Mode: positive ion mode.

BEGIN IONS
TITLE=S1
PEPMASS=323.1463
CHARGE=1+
84.8708 1
109.1008 1 C8H13+
123.0804 1 C8H11O+
131.0701 1 C6H11O3+
137.0591 1 C8H9O2+
139.0363 1 C5H8NaO3+
139.0750 1 C8H11O2+
151.0745 1 C9H11O2+
153.0902 1 C9H13O2+
177.0902 1 C11H13O2+
191.1059 1 C12H15O2+
193.0838 1 C9H14NaO3+
207.0993 2 C10H16NaO3+
219.0987 1 C11H16NaO3+
221.0777 1 C10H14NaO4+
231.1378 1 C15H19O2+ loss of H5NaO4
235.0949 2 C13H15O4+ loss of C2H9NaO2
241.1218 1
247.1304 1 C13H20NaO3+ loss of C2H4O3
249.1104 1 C14H17O4+ loss of CH7NaO2
261.1468 2
263.0536 1
263.0894 1
263.1251 3 C13H20NaO4+ loss of C2H4O2
265.1035 1 C12H18NaO5+ loss of C3H6O
273.0742 1
277.1415 2
279.1183 1
279.1560 1 C14H24NaO4+ loss of CO2
287.1272 1
291.0850 2
291.1197 4 C14H20NaO5+ loss of CH4O
305.0450 1
305.1361 6
305.1713 1
323.1453 100 C15H24NaO6+ (precursor)
END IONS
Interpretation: C15H24NaO6+; most likely C15H24O6 as [M+Na]+. No structure assigned. This scan alone may not settle the call. (p = 0.87). Observed at 304 s.

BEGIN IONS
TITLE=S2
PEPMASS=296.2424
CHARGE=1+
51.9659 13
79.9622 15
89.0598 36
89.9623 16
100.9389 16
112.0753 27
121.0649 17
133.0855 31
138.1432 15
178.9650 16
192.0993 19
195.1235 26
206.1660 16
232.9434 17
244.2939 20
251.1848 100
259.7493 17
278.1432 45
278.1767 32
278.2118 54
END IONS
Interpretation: Ion formula C14H34NO5+; adduct and structure open. This scan alone may not settle the call. Observed at 307 s.

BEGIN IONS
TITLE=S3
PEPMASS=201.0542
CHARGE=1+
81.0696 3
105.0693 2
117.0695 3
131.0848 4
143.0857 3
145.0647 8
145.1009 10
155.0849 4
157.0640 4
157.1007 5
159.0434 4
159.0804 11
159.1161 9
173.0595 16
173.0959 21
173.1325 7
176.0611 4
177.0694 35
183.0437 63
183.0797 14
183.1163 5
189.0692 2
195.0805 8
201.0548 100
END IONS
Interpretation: Best ion formula, uncertain: C12H9O3+. Observed at 312 s.

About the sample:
Source given for the study: environmental samples
Acquired on: LTQ Orbitrap Elite
Material: sea spray aerosol on filter
Study: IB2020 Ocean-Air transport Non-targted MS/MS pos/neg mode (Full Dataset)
